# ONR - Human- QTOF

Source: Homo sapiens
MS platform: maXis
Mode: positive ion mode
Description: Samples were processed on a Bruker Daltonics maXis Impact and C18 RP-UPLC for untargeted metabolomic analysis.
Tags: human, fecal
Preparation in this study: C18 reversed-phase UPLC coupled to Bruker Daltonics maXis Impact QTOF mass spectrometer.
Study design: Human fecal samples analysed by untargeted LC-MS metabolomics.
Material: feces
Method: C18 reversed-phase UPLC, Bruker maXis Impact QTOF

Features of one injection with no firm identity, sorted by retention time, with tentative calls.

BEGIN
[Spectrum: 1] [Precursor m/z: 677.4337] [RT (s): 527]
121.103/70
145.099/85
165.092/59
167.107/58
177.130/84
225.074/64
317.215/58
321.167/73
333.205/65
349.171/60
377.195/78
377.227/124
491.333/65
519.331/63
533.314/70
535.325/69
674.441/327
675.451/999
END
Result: Fragments with one fitting formula: 121.103 C9H13+.

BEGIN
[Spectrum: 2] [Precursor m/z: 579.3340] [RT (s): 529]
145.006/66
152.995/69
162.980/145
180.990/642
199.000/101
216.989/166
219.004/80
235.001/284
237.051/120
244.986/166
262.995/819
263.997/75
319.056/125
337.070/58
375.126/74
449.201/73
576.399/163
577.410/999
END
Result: Best ion formula, uncertain: C28H52O10P+. Another ion of the same compound would help confirm this. Estimated probability 0.81.
Fragment ions: m/z 337.070 C12H18O9P+; m/z 244.986 C8H6O7P+; m/z 237.051 C8H14O6P+; m/z 219.004 C7H8O6P+; m/z 216.989 C7H6O6P+; m/z 199.000 C4H8O7P+; m/z 180.990 C4H6O6P+; m/z 162.980 C4H4O5P+; m/z 152.995 C3H6O5P+; m/z 145.006 C5H6O3P+

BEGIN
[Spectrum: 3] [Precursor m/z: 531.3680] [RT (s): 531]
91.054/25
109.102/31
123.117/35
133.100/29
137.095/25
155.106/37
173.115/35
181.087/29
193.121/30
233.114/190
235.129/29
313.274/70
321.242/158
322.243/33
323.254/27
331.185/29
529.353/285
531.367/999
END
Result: Ion C30H52NaO6+, likely [M+Na]+ of C30H52O6; structure open. Estimated probability 0.88.
Fragment ions: m/z 531.367 precursor; m/z 331.185 C18H28NaO4+; m/z 313.274 C19H37O3+; m/z 235.129 C12H20NaO3+; m/z 233.114 C12H18NaO3+; m/z 181.087 C10H13O3+; m/z 173.115 C9H17O3+; m/z 123.117 C9H15+; m/z 109.102 C8H13+

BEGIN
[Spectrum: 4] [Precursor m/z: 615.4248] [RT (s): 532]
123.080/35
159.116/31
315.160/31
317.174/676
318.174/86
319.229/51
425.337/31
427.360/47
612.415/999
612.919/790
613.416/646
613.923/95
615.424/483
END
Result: Best ion formula, uncertain: C35H60NaO7+. Some main peaks are unassigned, so the spectrum may be mixed.

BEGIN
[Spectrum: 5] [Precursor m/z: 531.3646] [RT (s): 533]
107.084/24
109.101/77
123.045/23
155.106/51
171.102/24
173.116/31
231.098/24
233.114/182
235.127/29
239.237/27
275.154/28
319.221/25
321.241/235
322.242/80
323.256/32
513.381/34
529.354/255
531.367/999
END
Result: Ion C30H52NaO6+, likely [M+Na]+ of C30H52O6; structure open. Estimated probability 0.88.
Fragment ions: m/z 531.367 precursor; m/z 319.221 C18H32NaO3+; m/z 239.237 C16H31O+; m/z 233.114 C12H18NaO3+; m/z 231.098 C12H16NaO3+; m/z 173.116 C9H17O3+; m/z 171.102 C9H15O3+; m/z 123.045 C7H7O2+; m/z 109.101 C8H13+

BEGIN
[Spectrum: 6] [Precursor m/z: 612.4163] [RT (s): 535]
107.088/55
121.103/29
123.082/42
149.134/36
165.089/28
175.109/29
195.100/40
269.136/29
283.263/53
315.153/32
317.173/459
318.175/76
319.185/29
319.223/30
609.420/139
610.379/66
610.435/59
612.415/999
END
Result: Fragments with one fitting formula: 149.134 C11H17+, 123.082 C8H11O+, 121.103 C9H13+.

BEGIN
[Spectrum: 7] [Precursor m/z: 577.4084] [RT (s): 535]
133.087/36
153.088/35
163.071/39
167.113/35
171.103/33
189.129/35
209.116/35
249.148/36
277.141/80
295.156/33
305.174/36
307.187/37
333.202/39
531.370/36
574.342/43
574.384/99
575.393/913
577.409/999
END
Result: Formula candidates: C32H58NaO7+ (score 0.17, explains 88%); C29H57N2O9+ (score 0.10, explains 88%).

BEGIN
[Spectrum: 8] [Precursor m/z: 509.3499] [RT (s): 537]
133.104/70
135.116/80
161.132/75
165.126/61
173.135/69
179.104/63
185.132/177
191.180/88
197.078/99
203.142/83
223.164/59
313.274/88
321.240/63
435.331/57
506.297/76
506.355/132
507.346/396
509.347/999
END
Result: Best ion formula, uncertain: C27H50NaO7+. This scan alone may not settle the call. Estimated probability 0.65.
Fragment ions: m/z 509.347 precursor; m/z 435.331 C23H47O7+ (C4H3Na lost); m/z 313.274 C19H37O3+; m/z 197.078 C8H14NaO4+; m/z 191.180 C14H23+; m/z 185.132 C14H17+; m/z 179.104 C9H16NaO2+; m/z 135.116 C10H15+

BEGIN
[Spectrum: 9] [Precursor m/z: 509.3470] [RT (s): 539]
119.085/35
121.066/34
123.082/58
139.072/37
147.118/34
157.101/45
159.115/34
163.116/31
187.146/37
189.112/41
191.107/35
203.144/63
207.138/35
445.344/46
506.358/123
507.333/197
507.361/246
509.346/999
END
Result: Best ion formula, uncertain: C27H50NaO7+. This scan alone may not settle the call.

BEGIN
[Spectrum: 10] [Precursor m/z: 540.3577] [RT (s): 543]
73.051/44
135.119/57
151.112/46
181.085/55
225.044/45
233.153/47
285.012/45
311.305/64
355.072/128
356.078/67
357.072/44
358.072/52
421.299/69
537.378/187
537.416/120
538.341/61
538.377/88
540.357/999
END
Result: Best ion formula, uncertain: C26H54NO8S+. This scan alone may not settle the call.

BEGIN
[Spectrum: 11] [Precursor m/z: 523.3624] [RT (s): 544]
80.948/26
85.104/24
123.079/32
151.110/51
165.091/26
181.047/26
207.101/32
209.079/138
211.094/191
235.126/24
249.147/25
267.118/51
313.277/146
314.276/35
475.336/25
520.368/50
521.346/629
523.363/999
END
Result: Ion formula C28H52NaO7+; adduct and structure open.

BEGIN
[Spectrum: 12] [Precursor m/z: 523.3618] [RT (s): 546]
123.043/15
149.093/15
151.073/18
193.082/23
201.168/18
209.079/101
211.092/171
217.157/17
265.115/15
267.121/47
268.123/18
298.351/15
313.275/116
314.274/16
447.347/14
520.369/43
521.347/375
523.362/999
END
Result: Ion formula C28H52NaO7+; adduct and structure open. Class: Glycerolipids. Estimated probability 1.00.
Fragment ions: m/z 523.362 precursor; m/z 313.275 C19H37O3+; m/z 211.092 C9H16NaO4+; m/z 193.082 C9H14NaO3+; m/z 151.073 C7H12NaO2+

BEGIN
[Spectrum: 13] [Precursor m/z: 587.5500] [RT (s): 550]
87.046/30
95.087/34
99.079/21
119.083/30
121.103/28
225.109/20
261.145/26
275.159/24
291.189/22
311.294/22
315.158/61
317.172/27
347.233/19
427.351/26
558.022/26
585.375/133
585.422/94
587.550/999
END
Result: Ion formula C36H72N2NaO2+; adduct and structure open. Another ion of the same compound would help confirm this.

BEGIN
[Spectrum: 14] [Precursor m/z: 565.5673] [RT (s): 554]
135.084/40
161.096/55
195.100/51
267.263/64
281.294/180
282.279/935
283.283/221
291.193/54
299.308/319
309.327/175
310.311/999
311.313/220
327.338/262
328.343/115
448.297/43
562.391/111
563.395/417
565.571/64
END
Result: Likely N-[2-(hexadecanoylamino)ethyl]octadecanamide, CCCCCCCCCCCCCCCCCC(=O)NCCNC(=O)CCCCCCCCCCCCCCC or a close isomer (C36H72N2O2, [M+H]+). Estimated probability 0.72.
Ranked candidates for C36H72N2O2 [M+H]+: N-[2-(hexadecanoylamino)ethyl]octadecanamide, CCCCCCCCCCCCCCCCCC(=O)NCCNC(=O)CCCCCCCCCCCCCCC 72%; none of these 28%
Fragment ions: m/z 565.571 precursor; m/z 327.338 C20H43N2O+; m/z 310.311 C20H40NO+; m/z 309.327 C20H41N2+; m/z 299.308 C18H39N2O+; m/z 282.279 C18H36NO+; m/z 281.294 C18H37N2+; m/z 161.096 C11H13O+

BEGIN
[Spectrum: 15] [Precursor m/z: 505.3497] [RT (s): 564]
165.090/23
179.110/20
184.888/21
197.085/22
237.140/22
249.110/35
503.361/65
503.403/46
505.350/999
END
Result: Best ion formula, uncertain: C28H50NaO6+. This scan alone may not settle the call.
